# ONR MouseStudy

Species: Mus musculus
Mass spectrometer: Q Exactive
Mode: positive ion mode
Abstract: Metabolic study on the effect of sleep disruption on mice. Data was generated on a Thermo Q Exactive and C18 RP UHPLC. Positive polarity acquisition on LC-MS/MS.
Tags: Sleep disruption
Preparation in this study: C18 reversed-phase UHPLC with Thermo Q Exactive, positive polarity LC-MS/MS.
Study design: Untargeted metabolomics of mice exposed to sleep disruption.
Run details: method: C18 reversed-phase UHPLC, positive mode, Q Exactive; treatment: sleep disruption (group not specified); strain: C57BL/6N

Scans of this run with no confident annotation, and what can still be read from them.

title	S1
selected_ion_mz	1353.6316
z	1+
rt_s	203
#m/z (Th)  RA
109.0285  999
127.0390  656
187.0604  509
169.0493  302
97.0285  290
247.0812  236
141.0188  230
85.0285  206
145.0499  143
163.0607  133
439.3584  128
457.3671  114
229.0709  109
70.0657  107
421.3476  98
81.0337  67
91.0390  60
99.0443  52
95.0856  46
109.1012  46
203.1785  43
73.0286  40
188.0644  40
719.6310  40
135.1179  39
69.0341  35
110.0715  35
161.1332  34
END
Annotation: Low-mass fragments fit 141.0188 C6H5O4+, 127.0390 C6H7O3+, 109.0285 C6H5O2+, 99.0443 C5H7O2+, 97.0285 C5H5O2+, 91.0390 C3H7O3+, 85.0285 C4H5O2+, 81.0337 C5H5O+, 70.0657 C4H8N+.

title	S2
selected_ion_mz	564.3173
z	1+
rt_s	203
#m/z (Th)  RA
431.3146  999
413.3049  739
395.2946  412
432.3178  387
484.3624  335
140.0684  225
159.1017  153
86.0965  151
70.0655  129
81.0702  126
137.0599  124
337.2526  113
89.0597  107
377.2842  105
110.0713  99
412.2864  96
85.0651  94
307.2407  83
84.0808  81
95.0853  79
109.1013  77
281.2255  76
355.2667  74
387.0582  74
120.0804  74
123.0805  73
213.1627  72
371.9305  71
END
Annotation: Best ion formula, uncertain: C27H50NO9S+.

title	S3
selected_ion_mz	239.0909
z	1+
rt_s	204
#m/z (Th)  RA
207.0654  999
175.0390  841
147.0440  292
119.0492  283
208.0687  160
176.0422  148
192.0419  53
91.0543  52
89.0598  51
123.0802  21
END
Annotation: Likely Methyl sinapate, COC(=O)C=Cc1cc(OC)c(O)c(OC)c1 (C12H14O5, [M+H]+). Likely class: Cinnamic acids and derivatives. Estimated probability 0.76.
Annotated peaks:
  m/z 89.0598 C4H9O2+
  m/z 91.0543 C7H7+ benzyl/tropylium
  m/z 119.0492 C8H7O+
  m/z 147.0440 C9H7O2+ coumaroyl acylium
  m/z 175.0390 C10H7O3+
  m/z 207.0654 C11H11O4+
Possible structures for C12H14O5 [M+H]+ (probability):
  76% Methyl sinapate, COC(=O)C=Cc1cc(OC)c(O)c(OC)c1
  7% methyl 5-hydroxy-4-methoxy-2-(1-methoxyethenyl)benzoate, C=C(OC)c1cc(OC)c(O)cc1C(=O)OC
  17% something else

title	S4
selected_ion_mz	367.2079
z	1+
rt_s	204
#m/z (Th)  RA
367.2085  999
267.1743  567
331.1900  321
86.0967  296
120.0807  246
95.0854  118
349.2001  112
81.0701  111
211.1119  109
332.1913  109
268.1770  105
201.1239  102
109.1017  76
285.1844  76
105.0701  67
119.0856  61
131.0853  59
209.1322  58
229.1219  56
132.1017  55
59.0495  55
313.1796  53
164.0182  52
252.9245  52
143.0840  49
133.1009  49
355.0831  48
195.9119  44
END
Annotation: Low-mass fragments fit 133.1009 C10H13+, 131.0853 C10H11+, 120.0807 C8H10N+, 119.0856 C9H11+, 109.1017 C8H13+, 105.0701 C8H9+, 95.0854 C7H11+, 86.0967 C5H12N+, 81.0701 C6H9+, 59.0495 C3H7O+. Possible markers: 120.0807 (phenylalanine immonium), 86.0967 (leucine or isoleucine immonium).

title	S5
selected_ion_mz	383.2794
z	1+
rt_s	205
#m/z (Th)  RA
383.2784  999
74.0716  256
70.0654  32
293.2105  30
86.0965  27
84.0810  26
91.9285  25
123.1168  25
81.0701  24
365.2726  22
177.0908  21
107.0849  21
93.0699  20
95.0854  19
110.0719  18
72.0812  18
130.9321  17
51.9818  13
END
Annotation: Low-mass fragments fit 123.1168 C9H15+, 107.0849 C8H11+, 95.0854 C7H11+, 93.0699 C7H9+, 86.0965 C5H12N+, 84.0810 C5H10N+, 81.0701 C6H9+, 74.0716 C2H8N3+, 72.0812 C4H10N+, 70.0654 C4H8N+. Candidate ion formulas, none certain: C23H35N4O+, score 0.12.

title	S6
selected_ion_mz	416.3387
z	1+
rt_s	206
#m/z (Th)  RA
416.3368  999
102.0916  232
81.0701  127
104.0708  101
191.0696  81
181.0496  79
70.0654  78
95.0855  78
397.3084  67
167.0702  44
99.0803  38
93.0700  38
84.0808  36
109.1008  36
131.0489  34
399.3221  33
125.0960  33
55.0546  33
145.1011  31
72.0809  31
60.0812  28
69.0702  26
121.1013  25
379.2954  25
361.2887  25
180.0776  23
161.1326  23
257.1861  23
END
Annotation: Low-mass fragments fit 161.1326 C12H17+, 145.1011 C11H13+, 125.0960 C8H13O+, 121.1013 C9H13+, 109.1008 C8H13+, 104.0708 C4H10NO2+, 102.0916 C5H12NO+, 99.0803 C6H11O+, 95.0855 C7H11+, 93.0700 C7H9+, 84.0808 C5H10N+, 81.0701 C6H9+, 72.0809 C4H10N+, 70.0654 C4H8N+, 69.0702 C5H9+, 60.0812 C3H10N+, 55.0546 C4H7+. Possible markers: 84.0808 (lysine or pipecolate immonium), 70.0654 (proline immonium). Candidate ion formulas, none certain: C23H46NO5+, score 0.38.

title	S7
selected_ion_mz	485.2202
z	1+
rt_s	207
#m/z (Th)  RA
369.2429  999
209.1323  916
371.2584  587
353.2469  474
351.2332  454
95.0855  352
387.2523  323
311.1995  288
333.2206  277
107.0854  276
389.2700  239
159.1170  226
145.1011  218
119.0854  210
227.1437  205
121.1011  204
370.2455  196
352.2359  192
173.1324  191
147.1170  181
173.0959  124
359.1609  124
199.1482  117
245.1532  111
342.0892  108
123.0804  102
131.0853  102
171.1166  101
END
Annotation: Likely formula C24H36O8S ([M+H]+, ion C24H37O8S+). Likely class: Steroids and steroid derivatives. This scan alone may not settle the call. Estimated probability 0.81.
Annotated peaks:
  m/z 95.0855 C7H11+
  m/z 107.0854 C8H11+
  m/z 119.0854 C9H11+
  m/z 121.1011 C9H13+
  m/z 123.0804 C8H11O+
  m/z 131.0853 C10H11+
  m/z 145.1011 C11H13+
  m/z 147.1170 C11H15+
  m/z 159.1170 C12H15+
  m/z 171.1166 C13H15+
  m/z 173.0959 C12H13O+
  m/z 173.1324 C13H17+
  m/z 199.1482 C15H19+
  m/z 209.1323 C16H17+
  m/z 227.1437 C16H19O+
  m/z 245.1532 C16H21O2+
  m/z 311.1995 C21H27O2+
  m/z 387.2523 C24H35O4+
  m/z 389.2700 C24H37O4+

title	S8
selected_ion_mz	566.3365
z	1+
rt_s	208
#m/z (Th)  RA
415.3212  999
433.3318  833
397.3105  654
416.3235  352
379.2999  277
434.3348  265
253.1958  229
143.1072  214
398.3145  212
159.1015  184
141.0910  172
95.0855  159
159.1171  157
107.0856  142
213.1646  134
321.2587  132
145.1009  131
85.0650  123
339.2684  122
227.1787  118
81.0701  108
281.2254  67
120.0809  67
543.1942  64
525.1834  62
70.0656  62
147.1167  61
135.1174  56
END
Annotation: Best ion formula, uncertain: C27H52NO9S+.

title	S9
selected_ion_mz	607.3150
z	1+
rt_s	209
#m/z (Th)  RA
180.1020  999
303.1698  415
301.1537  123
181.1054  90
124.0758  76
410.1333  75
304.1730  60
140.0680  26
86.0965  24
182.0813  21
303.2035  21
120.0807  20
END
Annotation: Likely formula C33H42N4O7 ([M+H]+, ion C33H43N4O7+). Estimated probability 0.88.
Annotated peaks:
  m/z 124.0758 C7H10NO+
  m/z 180.1020 C10H14NO2+
  m/z 301.1537 C17H21N2O3+
  m/z 303.1698 C17H23N2O3+
  m/z 410.1333 C21H20N3O6+

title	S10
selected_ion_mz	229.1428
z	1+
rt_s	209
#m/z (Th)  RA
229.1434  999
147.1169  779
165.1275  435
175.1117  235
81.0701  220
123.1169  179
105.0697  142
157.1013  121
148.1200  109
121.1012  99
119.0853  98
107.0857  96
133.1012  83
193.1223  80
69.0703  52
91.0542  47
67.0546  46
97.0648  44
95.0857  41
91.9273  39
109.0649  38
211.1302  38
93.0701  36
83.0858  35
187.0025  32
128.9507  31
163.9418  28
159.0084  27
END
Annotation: Probably FA 12:2;O2, C12H20O4, as [M+H]+. Estimated probability 0.76.
Annotated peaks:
  m/z 67.0546 C5H7+
  m/z 69.0703 C5H9+
  m/z 81.0701 C6H9+
  m/z 83.0858 C6H11+
  m/z 91.0542 C7H7+
  m/z 93.0701 C7H9+
  m/z 95.0857 C7H11+
  m/z 97.0648 C6H9O+
  m/z 105.0697 C8H9+
  m/z 107.0857 C8H11+
  m/z 109.0649 C7H9O+
  m/z 119.0853 C9H11+
  m/z 121.1012 C9H13+
  m/z 123.1169 C9H15+
  m/z 133.1012 C10H13+
  m/z 147.1169 C11H15+
  m/z 157.1013 C12H13+
  m/z 165.1275 C11H17O+
  m/z 175.1117 C12H15O+
  m/z 193.1223 C12H17O2+
  m/z 229.1434 C12H21O4+ precursor

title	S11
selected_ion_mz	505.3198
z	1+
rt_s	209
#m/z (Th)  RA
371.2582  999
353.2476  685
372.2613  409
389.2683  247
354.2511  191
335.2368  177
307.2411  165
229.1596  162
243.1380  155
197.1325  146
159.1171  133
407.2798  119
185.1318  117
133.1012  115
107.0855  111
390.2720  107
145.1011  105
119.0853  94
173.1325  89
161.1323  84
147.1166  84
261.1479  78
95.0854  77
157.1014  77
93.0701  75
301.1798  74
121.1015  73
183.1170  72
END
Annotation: Low-mass fragments fit 173.1325 C13H17+, 161.1323 C12H17+, 159.1171 C12H15+, 157.1014 C12H13+, 147.1166 C11H15+, 145.1011 C11H13+, 133.1012 C10H13+, 121.1015 C9H13+, 119.0853 C9H11+, 107.0855 C8H11+, 95.0854 C7H11+, 93.0701 C7H9+.

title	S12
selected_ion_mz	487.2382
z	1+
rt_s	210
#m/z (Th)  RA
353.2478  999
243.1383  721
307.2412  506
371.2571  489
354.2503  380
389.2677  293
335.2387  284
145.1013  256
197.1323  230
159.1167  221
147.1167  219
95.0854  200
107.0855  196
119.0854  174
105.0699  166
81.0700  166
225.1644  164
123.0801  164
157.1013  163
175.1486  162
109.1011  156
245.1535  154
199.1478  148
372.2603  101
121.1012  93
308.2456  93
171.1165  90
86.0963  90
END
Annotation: Likely formula C24H38O8S ([M+H]+, ion C24H39O8S+). Likely class: Steroids and steroid derivatives. Estimated probability 0.92.
Annotated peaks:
  m/z 81.0700 C6H9+
  m/z 95.0854 C7H11+
  m/z 105.0699 C8H9+
  m/z 107.0855 C8H11+
  m/z 109.1011 C8H13+
  m/z 119.0854 C9H11+
  m/z 121.1012 C9H13+
  m/z 123.0801 C8H11O+
  m/z 145.1013 C11H13+
  m/z 147.1167 C11H15+
  m/z 157.1013 C12H13+
  m/z 159.1167 C12H15+
  m/z 171.1165 C13H15+
  m/z 175.1486 C13H19+
  m/z 197.1323 C15H17+
  m/z 199.1478 C15H19+
  m/z 225.1644 C17H21+
  m/z 243.1383 C16H19O2+
  m/z 245.1535 C16H21O2+
  m/z 307.2412 C23H31+
  m/z 335.2387 C21H35OS+
  m/z 389.2677 C24H37O4+

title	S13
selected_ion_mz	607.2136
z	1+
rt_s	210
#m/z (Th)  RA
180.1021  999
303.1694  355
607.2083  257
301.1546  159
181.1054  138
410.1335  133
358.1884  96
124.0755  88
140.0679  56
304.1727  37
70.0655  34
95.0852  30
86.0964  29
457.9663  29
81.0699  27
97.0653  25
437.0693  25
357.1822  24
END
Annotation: Composition C31H36NaO11+; not identified further. This ion alone may not settle the call.

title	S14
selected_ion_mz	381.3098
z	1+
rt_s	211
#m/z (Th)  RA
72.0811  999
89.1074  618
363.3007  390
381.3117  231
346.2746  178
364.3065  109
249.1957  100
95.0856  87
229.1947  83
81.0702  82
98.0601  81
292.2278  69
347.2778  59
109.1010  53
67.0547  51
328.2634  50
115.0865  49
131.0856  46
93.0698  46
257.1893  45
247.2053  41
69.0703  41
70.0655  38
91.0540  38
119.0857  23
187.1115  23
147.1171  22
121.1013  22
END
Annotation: Likely formula C22H40N2O3 ([M+H]+, ion C22H41N2O3+). Estimated probability 0.82.
Annotated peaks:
  m/z 67.0547 C5H7+
  m/z 69.0703 C5H9+
  m/z 72.0811 C4H10N+
  m/z 81.0702 C6H9+
  m/z 89.1074 C4H13N2+
  m/z 93.0698 C7H9+
  m/z 95.0856 C7H11+
  m/z 98.0601 C5H8NO+
  m/z 109.1010 C8H13+
  m/z 115.0865 C5H11N2O+
  m/z 131.0856 C10H11+
  m/z 247.2053 C17H27O+
  m/z 249.1957 C15H25N2O+
  m/z 292.2278 C18H30NO2+
  m/z 328.2634 C22H34NO+
  m/z 346.2746 C22H36NO2+
  m/z 363.3007 C22H39N2O2+
  m/z 381.3117 C22H41N2O3+ precursor
Possible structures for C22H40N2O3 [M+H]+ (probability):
  11% CCCCCC(O)C=CC1CCC(=O)C1CCCCC(=O)NCCCCN (in silico)
  89% something else

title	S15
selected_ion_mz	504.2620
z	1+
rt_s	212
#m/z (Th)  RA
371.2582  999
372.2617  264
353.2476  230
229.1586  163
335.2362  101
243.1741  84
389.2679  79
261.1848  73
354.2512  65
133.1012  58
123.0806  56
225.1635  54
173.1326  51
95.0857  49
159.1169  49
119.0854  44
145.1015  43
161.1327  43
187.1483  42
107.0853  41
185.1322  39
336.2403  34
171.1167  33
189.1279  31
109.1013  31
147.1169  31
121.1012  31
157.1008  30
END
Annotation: Composition C24H42NO8S+; not identified further.
